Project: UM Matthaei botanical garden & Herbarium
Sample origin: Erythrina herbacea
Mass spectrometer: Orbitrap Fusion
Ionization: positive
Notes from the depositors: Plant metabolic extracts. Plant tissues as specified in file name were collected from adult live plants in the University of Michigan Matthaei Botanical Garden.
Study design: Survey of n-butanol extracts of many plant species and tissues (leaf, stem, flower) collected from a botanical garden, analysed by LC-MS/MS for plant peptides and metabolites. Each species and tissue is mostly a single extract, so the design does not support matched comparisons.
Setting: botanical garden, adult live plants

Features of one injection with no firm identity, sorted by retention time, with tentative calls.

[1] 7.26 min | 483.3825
483.3833 = 100 precursor / 424.3655 = 13 / 442.3761 = 12 / 215.1794 = 5 C16H23+ / 233.1899 = 4 C16H25O+ / 216.1828 = 4 / 177.1637 = 3 C13H21+ / 191.1796 = 3 C14H23+ / 203.1793 = 3 C15H23+ / 287.2365 = 3 C20H31O+ (loss of C12H20O2) / 189.1643 = 3 C14H21+ / 175.1479 = 2 C13H19+ / 423.3618 = 2 C30H47O+ (loss of C2H4O2) / 277.1795 = 2 C17H25O3+ / 95.0858 = 2 C7H11+ / 135.1168 = 2 C10H15+ / 201.1634 = 2 C15H21+ / 109.1014 = 2 C8H13+ / 406.3557 = 2 / 163.1484 = 1 C12H19+ / 207.1743 = 1 C14H23O+ / 208.1776 = 1 / 204.1828 = 1 / 121.1016 = 1 C9H13+ / 176.1510 = 1 / 202.1669 = 1 / 187.1480 = 1 C14H19+ / 405.3518 = 1 C30H45+ (loss of C2H6O3) / 159.1169 = 1 C12H15+ / 107.0856 = 1 C8H11+ / 123.1167 = 1 C9H15+ / 164.1514 = 1 / 178.1671 = 1 / 133.1008 = 1 C10H13+ / 149.1320 = 1 C11H17+ / 229.1947 = 1 C17H25+
Result: Best ion formula, uncertain: C32H51O3+. Confidence 0.86.
Chance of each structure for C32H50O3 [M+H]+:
C=C(C)C1CCC2(COC(C)=O)CCC3(C)C(CCC4C5(C)CCC(=O)C(C)(C)C5CCC43C)C12 0.09
C=C(C)C1CCC2(COC(C)=O)CCC3(C)C(=CCC4C5(C)CCC(O)C(C)(C)C5CCC43C)C12 0.06
CC(=CC=O)C1CCC2(C)CCC3(C)C(CCC4C5(C)CCC(OC=O)C(C)(C)C5CCC43C)C12 0.05
other 0.80

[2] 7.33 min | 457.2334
294.1123 = 100 C18H16NO3+ (loss of C7H17NO3) / 326.1385 = 47 C19H20NO4+ (loss of C6H13NO2) / 263.0942 = 24 C17H13NO2+• / 266.1176 = 21 C17H16NO2+ (loss of C8H17NO4) / 295.1193 = 5 / 262.0868 = 5 / 337.0677 = 4 / 416.1660 = 3 / 298.1434 = 3 / 293.1041 = 3 / 145.0397 = 3 / 236.0708 = 3 / 145.1660 = 3 / 241.7347 = 3 / 178.1426 = 2 / 284.8260 = 2 / 250.2622 = 2
Result: Best ion formula, uncertain: C25H33N2O6+. Confidence 0.64.

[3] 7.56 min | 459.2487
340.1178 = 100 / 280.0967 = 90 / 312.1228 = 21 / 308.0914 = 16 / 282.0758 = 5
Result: Best ion formula, uncertain: C23H40O7P+. This ion alone may not settle the call. Some main peaks are unassigned, so the spectrum may be mixed.

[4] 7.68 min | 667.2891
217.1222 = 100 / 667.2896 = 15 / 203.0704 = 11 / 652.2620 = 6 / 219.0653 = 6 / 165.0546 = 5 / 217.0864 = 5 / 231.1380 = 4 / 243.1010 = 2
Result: Candidate ion formulas, none certain: C40H43O9+ 0.74. If right, neutral C40H42O9, [M+H]+. Assuming C40H43O9+: fragment formulas: 231.1380 C15H19O2+, 219.0653 C12H11O4+, 217.1222 C14H17O2+, 217.0864 C13H13O3+, 203.0704 C12H11O3+, 165.0546 C9H9O3+.
